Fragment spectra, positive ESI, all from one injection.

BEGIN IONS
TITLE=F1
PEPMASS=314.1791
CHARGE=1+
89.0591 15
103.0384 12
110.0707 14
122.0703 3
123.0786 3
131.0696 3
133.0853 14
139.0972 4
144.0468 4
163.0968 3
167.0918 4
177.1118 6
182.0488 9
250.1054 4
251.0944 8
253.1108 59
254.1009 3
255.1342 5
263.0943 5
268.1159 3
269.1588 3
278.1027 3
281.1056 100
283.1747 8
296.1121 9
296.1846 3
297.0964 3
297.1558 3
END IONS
C12H28NO8+; most likely C12H24O8 as [M+NH4]+. No structure assigned. Some main peaks are unassigned, so the spectrum may be mixed. tR 3.0 min.

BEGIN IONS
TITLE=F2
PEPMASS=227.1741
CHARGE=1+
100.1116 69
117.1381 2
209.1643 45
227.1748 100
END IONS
[M+H]+ of C12H22N2O2; best candidate, uncertain: 1,8-diazacyclotetradecane-2,7-dione, O=C1CCCCC(=O)NCCCCCCN1. tR 3.0 min.
Assigned peaks: 100.1116 = C6H14N+; 209.1643 = C12H21N2O+; 227.1748 = C12H23N2O2+ (precursor)
Structure candidates for C12H22N2O2 [M+H]+, most likely first: 0.65 1,8-diazacyclotetradecane-2,7-dione, O=C1CCCCC(=O)NCCCCCCN1; 0.35 not listed

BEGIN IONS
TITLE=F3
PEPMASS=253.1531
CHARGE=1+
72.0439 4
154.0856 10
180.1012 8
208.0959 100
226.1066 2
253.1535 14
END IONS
C13H21N2O3+; most likely C13H20N2O3 as [M+H]+. No structure assigned. tR 2.8 min.
Assigned peaks: 72.0439 = C3H6NO+; 154.0856 = C8H12NO2+; 180.1012 = C10H14NO2+; 208.0959 = C11H14NO3+; 253.1535 = C13H21N2O3+ (precursor)
Structure candidates for C13H20N2O3 [M+H]+, most likely first: 0.06 COc1ccc(OC(=O)N(C)C)c(CN(C)C)c1; 0.04 COc1ccc(CN(C)C)c(OC(=O)N(C)C)c1; 0.90 not listed

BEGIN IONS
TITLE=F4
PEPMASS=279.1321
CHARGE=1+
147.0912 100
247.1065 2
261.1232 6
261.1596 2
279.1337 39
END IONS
Likely alpha-ribazole, Cc1cc2ncn(C3OC(CO)C(O)C3O)c2cc1C (C14H18N2O4, [M+H]+). Likely class: Nucleoside and nucleotide analogues. tR 2.9 min.
Assigned peaks: 147.0912 = C9H11N2+; 261.1232 = C14H17N2O3+; 279.1337 = C14H19N2O4+ (precursor)
Structure candidates for C14H18N2O4 [M+H]+, most likely first: 0.81 alpha-ribazole, Cc1cc2ncn(C3OC(CO)C(O)C3O)c2cc1C; 0.19 not listed

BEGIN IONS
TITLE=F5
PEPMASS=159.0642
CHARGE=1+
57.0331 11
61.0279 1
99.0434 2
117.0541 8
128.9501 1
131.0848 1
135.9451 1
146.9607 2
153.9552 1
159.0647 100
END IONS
C7H11O4+; most likely C7H10O4 as [M+H]+. No structure assigned. This scan alone may not settle the call. tR 2.4 min.
Assigned peaks: 57.0331 = C3H5O+; 61.0279 = C2H5O2+; 99.0434 = C5H7O2+; 117.0541 = C5H9O3+; 159.0647 = C7H11O4+ (precursor)
Structure candidates, most likely first: 0.16 methyl (E)-4-acetyloxybut-3-enoate, COC(=O)CC=COC(C)=O as [M+H]+; 0.11 2-acetyloxyprop-1-enyl acetate, CC(=O)OC=C(C)OC(C)=O as [M+H]+; 0.09 methyl (Z)-2-hydroxy-4-oxohex-2-enoate, CCC(=O)C=C(O)C(=O)OC as [M+H]+; 0.08 Glyceryl diacetate, CC(=O)OCC(CO)OC(C)=O as [M+H-H2O]+; 0.05 (1-methoxy-3-oxobut-1-en-2-yl) acetate, COC=C(OC(C)=O)C(C)=O as [M+H]+; 0.51 not listed

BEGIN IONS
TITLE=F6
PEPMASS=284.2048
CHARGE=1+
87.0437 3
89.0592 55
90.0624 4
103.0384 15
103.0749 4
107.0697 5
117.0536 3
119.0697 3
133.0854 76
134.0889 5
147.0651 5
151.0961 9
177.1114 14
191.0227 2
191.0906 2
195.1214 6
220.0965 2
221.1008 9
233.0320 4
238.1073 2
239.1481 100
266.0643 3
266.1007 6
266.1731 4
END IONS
[M+NH4]+ of C12H26O6; best candidate, uncertain: 3,6,9,12,15-Pentaoxaheptadecan-1-ol, CCOCCOCCOCCOCCOCCO. Likely class: Organooxygen compounds. tR 2.5 min.
Assigned peaks: 89.0592 = C4H9O2+; 103.0384 = C4H7O3+; 103.0749 = C5H11O2+; 107.0697 = C4H11O3+; 133.0854 = C6H13O3+; 147.0651 = C6H11O4+; 151.0961 = C6H15O4+; 195.1214 = C8H19O5+; 239.1481 = C10H23O6+
Structure candidates for C12H26O6 [M+NH4]+, most likely first: 0.53 3,6,9,12,15-Pentaoxaheptadecan-1-ol, CCOCCOCCOCCOCCOCCO; 0.47 not listed

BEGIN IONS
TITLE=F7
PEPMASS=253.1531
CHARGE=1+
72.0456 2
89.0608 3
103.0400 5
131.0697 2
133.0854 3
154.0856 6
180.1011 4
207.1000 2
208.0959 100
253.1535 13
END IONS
C13H21N2O3+; most likely C13H20N2O3 as [M+H]+. No structure assigned. tR 2.3 min.
Assigned peaks: 154.0856 = C8H12NO2+; 180.1011 = C10H14NO2+; 208.0959 = C11H14NO3+; 253.1535 = C13H21N2O3+ (precursor)
Structure candidates for C13H20N2O3 [M+H]+, most likely first: 0.06 COc1ccc(OC(=O)N(C)C)c(CN(C)C)c1; 0.04 COc1ccc(CN(C)C)c(OC(=O)N(C)C)c1; 0.90 not listed

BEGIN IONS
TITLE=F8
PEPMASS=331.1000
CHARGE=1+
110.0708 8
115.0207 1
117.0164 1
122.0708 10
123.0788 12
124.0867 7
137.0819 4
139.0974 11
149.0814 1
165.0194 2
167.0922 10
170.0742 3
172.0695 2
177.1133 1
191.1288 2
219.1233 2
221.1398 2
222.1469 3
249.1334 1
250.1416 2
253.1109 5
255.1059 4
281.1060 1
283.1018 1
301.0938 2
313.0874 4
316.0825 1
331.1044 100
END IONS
Low-mass fragments fit 167.0922 C7H11N4O+, 149.0814 C7H9N4+, 139.0974 C6H11N4+, 137.0819 C6H9N4+, 124.0867 C6H10N3+, 122.0708 C6H8N3+, 110.0708 C5H8N3+. No confident formula. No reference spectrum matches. tR 2.8 min.

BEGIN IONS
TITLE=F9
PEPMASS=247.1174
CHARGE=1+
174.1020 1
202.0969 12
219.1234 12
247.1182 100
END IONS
C12H15N4O2+; most likely C12H14N4O2 as [M+H]+. No structure assigned. tR 2.8 min.
Assigned peaks: 174.1020 = C10H12N3+; 202.0969 = C11H12N3O+; 219.1234 = C11H15N4O+; 247.1182 = C12H15N4O2+ (precursor)

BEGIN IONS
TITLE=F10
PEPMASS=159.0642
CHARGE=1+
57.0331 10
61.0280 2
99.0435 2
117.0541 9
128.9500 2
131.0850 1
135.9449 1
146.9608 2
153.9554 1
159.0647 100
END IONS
C7H11O4+; most likely C7H10O4 as [M+H]+. No structure assigned. This scan alone may not settle the call. tR 2.4 min.
Assigned peaks: 57.0331 = C3H5O+; 61.0280 = C2H5O2+; 99.0435 = C5H7O2+; 117.0541 = C5H9O3+; 159.0647 = C7H11O4+ (precursor)
Structure candidates, most likely first: 0.16 methyl (E)-4-acetyloxybut-3-enoate, COC(=O)CC=COC(C)=O as [M+H]+; 0.11 2-acetyloxyprop-1-enyl acetate, CC(=O)OC=C(C)OC(C)=O as [M+H]+; 0.09 methyl (Z)-2-hydroxy-4-oxohex-2-enoate, CCC(=O)C=C(O)C(=O)OC as [M+H]+; 0.08 Glyceryl diacetate, CC(=O)OCC(CO)OC(C)=O as [M+H-H2O]+; 0.05 (1-methoxy-3-oxobut-1-en-2-yl) acetate, COC=C(OC(C)=O)C(C)=O as [M+H]+; 0.51 not listed

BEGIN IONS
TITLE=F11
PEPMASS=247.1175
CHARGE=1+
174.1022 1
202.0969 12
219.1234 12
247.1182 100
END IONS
C12H15N4O2+; most likely C12H14N4O2 as [M+H]+. No structure assigned. tR 2.9 min.
Assigned peaks: 174.1022 = C10H12N3+; 202.0969 = C11H12N3O+; 219.1234 = C11H15N4O+; 247.1182 = C12H15N4O2+ (precursor)

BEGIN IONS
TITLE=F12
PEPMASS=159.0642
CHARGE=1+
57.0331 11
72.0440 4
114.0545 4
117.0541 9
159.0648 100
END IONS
Ion formula C7H11O4+; adduct and structure open. tR 2.6 min.
Assigned peaks: 57.0331 = C3H5O+; 117.0541 = C5H9O3+; 159.0648 = C7H11O4+ (precursor)
Structure candidates, most likely first: 0.30 Glyceryl diacetate, CC(=O)OCC(CO)OC(C)=O as [M+H-H2O]+; 0.08 methyl 1-acetyloxycyclopropane-1-carboxylate, COC(=O)C1(OC(C)=O)CC1 as [M+H]+; 0.07 (1-methoxy-3-oxobut-1-en-2-yl) acetate, COC=C(OC(C)=O)C(C)=O as [M+H]+; 0.55 not listed

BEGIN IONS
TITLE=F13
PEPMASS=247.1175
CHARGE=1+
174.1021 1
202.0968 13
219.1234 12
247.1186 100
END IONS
C12H15N4O2+; most likely C12H14N4O2 as [M+H]+. No structure assigned. tR 2.7 min.
Assigned peaks: 174.1021 = C10H12N3+; 202.0968 = C11H12N3O+; 219.1234 = C11H15N4O+; 247.1186 = C12H15N4O2+ (precursor)

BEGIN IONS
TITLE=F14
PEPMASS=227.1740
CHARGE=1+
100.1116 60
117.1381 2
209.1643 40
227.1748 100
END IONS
[M+H]+ of C12H22N2O2; best candidate, uncertain: 1,8-diazacyclotetradecane-2,7-dione, O=C1CCCCC(=O)NCCCCCCN1. tR 2.8 min.
Assigned peaks: 100.1116 = C6H14N+; 209.1643 = C12H21N2O+; 227.1748 = C12H23N2O2+ (precursor)
Structure candidates for C12H22N2O2 [M+H]+, most likely first: 0.65 1,8-diazacyclotetradecane-2,7-dione, O=C1CCCCC(=O)NCCCCCCN1; 0.35 not listed

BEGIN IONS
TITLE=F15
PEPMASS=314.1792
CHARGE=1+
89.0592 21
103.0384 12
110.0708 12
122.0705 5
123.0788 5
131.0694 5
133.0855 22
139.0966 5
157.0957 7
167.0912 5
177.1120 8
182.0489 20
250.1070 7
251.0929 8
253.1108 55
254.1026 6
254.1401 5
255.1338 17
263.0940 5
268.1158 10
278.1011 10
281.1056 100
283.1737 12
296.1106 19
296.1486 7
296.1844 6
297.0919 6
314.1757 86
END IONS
Low-mass fragments fit 167.0912 C6H15O5+, 133.0855 C6H13O3+, 110.0708 C5H8N3+, 103.0384 C4H7O3+, 89.0592 C4H9O2+. No confident formula. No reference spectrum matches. tR 2.9 min.

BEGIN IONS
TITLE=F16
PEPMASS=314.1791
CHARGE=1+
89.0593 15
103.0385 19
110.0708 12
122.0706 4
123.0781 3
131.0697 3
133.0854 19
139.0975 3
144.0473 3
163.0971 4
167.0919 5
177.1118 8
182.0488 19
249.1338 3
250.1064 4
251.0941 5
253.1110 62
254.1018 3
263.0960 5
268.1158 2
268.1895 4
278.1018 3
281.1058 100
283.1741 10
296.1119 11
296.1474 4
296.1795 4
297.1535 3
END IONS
C12H28NO8+; most likely C12H24O8 as [M+NH4]+. No structure assigned. Some main peaks are unassigned, so the spectrum may be mixed. tR 3.1 min.

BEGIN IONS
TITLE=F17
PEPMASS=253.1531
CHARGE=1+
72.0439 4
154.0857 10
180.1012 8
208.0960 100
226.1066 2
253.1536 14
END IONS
C13H21N2O3+; most likely C13H20N2O3 as [M+H]+. No structure assigned. tR 2.8 min.
Assigned peaks: 72.0439 = C3H6NO+; 154.0857 = C8H12NO2+; 180.1012 = C10H14NO2+; 208.0960 = C11H14NO3+; 253.1536 = C13H21N2O3+ (precursor)
Structure candidates for C13H20N2O3 [M+H]+, most likely first: 0.06 COc1ccc(OC(=O)N(C)C)c(CN(C)C)c1; 0.04 COc1ccc(CN(C)C)c(OC(=O)N(C)C)c1; 0.90 not listed

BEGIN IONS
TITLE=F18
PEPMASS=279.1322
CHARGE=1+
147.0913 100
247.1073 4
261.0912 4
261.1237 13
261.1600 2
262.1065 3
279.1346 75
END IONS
Likely alpha-ribazole, Cc1cc2ncn(C3OC(CO)C(O)C3O)c2cc1C (C14H18N2O4, [M+H]+). Likely class: Nucleoside and nucleotide analogues. tR 2.8 min.
Assigned peaks: 147.0913 = C9H11N2+; 279.1346 = C14H19N2O4+ (precursor)
Structure candidates for C14H18N2O4 [M+H]+, most likely first: 0.81 alpha-ribazole, Cc1cc2ncn(C3OC(CO)C(O)C3O)c2cc1C; 0.19 not listed

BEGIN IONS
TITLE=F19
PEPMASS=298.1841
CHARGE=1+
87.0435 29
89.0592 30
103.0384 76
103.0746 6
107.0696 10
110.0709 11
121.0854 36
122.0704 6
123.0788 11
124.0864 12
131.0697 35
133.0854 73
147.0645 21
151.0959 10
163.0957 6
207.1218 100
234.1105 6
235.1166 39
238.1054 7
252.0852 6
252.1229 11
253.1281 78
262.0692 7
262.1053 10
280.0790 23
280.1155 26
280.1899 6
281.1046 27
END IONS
C12H28NO7+; most likely C12H24O7 as [M+NH4]+. No structure assigned. tR 2.6 min.
Assigned peaks: 87.0435 = C4H7O2+; 89.0592 = C4H9O2+; 103.0384 = C4H7O3+; 103.0746 = C5H11O2+; 107.0696 = C4H11O3+; 121.0854 = C5H13O3+; 131.0697 = C6H11O3+; 133.0854 = C6H13O3+; 147.0645 = C6H11O4+; 151.0959 = C6H15O4+; 163.0957 = C7H15O4+; 207.1218 = C9H19O5+; 235.1166 = C10H19O6+; 253.1281 = C10H21O7+
Structure candidates for C12H24O7 [M+NH4]+, most likely first: 0.26 CCOC(=O)COCCOCCOCCOCCO; 0.74 not listed

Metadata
Source given for the study: environmental samples
MS platform: LTQ Orbitrap Elite
Preparation in this study: 1 L bulk water filtered (0.2 um), dissolved organic matter extracted by solid phase extraction on PPL (200 mg); LTQ Orbitrap Elite LC-MS.
Material: bulk seawater dissolved organic matter
Extract: solid phase extraction, PPL 200 mg
Project: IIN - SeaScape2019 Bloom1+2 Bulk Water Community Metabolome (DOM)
Tags: Exometabolome, DOM, non-targeted Metabolomics, Ocean Community Metabolome
MassIVE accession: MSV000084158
